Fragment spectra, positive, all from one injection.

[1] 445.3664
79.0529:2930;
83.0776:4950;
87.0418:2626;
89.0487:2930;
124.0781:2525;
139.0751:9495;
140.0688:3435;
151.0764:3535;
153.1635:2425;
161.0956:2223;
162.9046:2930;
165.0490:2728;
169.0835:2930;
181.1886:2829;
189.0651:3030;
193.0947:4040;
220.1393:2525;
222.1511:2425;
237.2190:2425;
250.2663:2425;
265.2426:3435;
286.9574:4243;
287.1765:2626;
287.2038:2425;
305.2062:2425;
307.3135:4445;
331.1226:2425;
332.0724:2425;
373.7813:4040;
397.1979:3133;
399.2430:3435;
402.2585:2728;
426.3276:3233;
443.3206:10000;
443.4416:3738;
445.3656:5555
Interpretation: Tentative composition C29H49O3+. This scan alone may not settle the call. tR 540 s.

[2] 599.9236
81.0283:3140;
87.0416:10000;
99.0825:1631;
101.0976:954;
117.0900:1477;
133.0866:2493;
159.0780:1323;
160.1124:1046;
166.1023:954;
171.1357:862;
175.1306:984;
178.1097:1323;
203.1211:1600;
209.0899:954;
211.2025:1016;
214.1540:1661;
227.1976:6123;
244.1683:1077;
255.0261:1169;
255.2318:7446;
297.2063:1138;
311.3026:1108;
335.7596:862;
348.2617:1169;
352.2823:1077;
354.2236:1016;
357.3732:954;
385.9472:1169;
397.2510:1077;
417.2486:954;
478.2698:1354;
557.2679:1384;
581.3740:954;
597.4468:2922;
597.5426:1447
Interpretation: Small ions: 160.1124 C11H14N+. tR 542 s.

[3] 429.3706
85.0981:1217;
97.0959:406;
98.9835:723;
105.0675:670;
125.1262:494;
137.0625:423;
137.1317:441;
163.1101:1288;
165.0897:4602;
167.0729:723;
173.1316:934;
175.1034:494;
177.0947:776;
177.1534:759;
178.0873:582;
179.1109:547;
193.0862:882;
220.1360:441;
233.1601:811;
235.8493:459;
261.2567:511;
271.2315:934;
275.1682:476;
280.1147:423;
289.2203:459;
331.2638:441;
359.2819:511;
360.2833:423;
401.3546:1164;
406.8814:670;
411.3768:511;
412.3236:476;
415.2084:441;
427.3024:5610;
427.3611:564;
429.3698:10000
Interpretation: Ion formula C29H49O2+; adduct and structure open. This scan alone may not settle the call. tR 547 s.

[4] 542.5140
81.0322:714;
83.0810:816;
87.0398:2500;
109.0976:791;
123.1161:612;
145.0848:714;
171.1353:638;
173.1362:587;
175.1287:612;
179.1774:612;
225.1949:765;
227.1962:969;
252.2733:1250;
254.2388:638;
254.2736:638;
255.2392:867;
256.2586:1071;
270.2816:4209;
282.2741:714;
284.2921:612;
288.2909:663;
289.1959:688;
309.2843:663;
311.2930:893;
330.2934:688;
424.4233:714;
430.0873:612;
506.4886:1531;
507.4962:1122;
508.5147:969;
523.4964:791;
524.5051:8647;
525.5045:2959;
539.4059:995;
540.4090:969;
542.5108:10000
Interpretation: Ion C33H68NO4+, likely [M+H]+ of C33H67NO4; structure open. tR 548 s.

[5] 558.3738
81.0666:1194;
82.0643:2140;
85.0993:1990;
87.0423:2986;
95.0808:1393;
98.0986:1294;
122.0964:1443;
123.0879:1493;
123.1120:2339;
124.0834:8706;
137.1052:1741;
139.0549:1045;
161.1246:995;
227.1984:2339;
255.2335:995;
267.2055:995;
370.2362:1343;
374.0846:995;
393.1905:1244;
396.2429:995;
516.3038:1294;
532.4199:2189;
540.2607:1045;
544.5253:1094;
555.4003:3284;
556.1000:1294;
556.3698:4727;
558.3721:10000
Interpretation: Small ions: 139.0549 C11H7+, 122.0964 C8H12N+, 82.0643 C5H8N+. tR 548 s.

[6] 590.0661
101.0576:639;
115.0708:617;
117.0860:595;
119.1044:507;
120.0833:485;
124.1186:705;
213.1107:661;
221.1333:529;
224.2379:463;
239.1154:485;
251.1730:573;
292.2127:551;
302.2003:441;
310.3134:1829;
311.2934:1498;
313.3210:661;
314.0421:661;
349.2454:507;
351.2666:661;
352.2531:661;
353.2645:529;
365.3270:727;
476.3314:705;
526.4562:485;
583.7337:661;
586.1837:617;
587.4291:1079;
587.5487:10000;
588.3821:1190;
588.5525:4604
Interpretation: Likely inorganic or metal-containing ion. This scan alone may not settle the call. tR 548 s.

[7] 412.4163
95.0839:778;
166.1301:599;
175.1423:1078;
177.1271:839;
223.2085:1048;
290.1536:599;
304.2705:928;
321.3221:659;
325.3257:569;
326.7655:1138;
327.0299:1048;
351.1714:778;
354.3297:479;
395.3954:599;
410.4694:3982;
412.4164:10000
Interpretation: Ion formula C26H54NO2+; adduct and structure open. This scan alone may not settle the call. tR 549 s.

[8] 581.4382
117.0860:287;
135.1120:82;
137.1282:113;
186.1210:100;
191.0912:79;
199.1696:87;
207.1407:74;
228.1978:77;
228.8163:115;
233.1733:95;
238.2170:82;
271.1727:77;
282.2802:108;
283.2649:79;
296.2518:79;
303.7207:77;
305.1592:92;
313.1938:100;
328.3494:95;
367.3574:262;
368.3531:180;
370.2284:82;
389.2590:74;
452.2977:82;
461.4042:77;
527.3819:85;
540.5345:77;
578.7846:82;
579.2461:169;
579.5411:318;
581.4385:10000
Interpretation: Tentative composition C32H62NaO7+. This ion alone may not settle the call. tR 551 s.

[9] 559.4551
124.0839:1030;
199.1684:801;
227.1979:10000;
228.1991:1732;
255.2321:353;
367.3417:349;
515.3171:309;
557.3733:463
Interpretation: Ion formula C32H63O7+; adduct and structure open. This scan alone may not settle the call. Much of the strong signal is not assigned to this ion. tR 552 s.

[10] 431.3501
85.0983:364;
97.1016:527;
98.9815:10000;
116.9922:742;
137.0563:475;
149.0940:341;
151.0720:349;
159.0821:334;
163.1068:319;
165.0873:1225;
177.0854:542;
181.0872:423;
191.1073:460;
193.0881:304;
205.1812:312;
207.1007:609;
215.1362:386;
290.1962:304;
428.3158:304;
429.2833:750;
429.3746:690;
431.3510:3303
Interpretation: Tentative composition C28H47O3+. This scan alone may not settle the call. Much of the strong signal is not assigned to this ion. tR 553 s.

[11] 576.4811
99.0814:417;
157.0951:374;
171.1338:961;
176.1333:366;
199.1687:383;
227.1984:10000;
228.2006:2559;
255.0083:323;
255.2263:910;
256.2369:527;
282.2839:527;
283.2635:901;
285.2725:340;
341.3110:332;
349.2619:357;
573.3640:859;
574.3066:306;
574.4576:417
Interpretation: Tentative composition C32H66NO7+. This ion alone may not settle the call. tR 554 s.

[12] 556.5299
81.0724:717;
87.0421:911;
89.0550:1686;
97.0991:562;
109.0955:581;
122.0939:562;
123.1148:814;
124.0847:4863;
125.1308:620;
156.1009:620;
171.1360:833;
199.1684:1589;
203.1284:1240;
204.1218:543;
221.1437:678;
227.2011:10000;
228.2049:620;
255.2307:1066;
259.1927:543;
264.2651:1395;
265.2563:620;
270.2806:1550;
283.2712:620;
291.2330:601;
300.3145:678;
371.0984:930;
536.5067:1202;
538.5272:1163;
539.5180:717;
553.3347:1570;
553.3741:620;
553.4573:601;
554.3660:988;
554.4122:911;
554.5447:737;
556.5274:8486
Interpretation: Tentative composition C34H70NO4+. tR 555 s.
Assigned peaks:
  156.1009 C8H14NO2+
  199.1684 C12H23O2+
  203.1284 C10H19O4+
  204.1218 C9H18NO4+
  227.2011 C14H27O2+
  255.2307 C16H31O2+
  291.2330 C19H31O2+
  556.5274 C34H70NO4+ (precursor)

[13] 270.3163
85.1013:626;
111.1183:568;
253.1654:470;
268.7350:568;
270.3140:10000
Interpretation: Ion formula C18H40N+; adduct and structure open. tR 557 s.

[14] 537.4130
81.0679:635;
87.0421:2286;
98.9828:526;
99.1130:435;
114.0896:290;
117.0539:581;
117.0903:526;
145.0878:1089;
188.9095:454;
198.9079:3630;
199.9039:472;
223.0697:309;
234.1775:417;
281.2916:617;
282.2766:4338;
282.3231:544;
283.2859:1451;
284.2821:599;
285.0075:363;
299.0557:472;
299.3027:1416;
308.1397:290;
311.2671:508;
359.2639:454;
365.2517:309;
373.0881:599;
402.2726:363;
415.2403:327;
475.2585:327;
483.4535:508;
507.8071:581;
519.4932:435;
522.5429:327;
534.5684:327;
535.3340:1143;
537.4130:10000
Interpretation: Tentative composition C30H58NaO6+. This ion alone may not settle the call. tR 558 s.

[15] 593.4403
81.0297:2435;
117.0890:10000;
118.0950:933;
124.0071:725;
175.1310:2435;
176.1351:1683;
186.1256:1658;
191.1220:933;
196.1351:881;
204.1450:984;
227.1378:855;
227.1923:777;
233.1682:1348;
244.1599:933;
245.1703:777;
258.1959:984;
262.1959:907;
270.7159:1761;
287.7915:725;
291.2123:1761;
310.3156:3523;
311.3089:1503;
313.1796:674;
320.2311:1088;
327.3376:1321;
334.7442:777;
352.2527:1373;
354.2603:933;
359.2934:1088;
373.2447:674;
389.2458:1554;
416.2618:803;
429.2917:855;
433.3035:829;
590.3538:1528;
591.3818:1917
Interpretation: Tentative composition C30H61N2O9+. This scan alone may not settle the call. Much of the strong signal is not assigned to this ion. tR 560 s.

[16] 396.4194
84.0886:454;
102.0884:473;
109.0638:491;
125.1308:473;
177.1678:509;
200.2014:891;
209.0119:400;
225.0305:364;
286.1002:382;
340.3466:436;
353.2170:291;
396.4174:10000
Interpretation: Tentatively N-tetradecyldodecanamide, CCCCCCCCCCCCCCNC(=O)CCCCCCCCCCC or a related isomer (C26H53NO, [M+H]+). tR 562 s.

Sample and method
Organism or sample type: Homo sapiens
MS platform: maXis impact HD
Preparation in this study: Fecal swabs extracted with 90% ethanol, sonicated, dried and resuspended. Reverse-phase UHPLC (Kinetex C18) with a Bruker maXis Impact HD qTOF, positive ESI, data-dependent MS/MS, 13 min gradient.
Extract: 90% ethanol-water
Method: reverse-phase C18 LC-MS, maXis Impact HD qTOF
Material: stool (fecal swab)
Project: American Gut Phase 1 - Metabolomics
Tags: human, stool, fecal, metabolome
Accession: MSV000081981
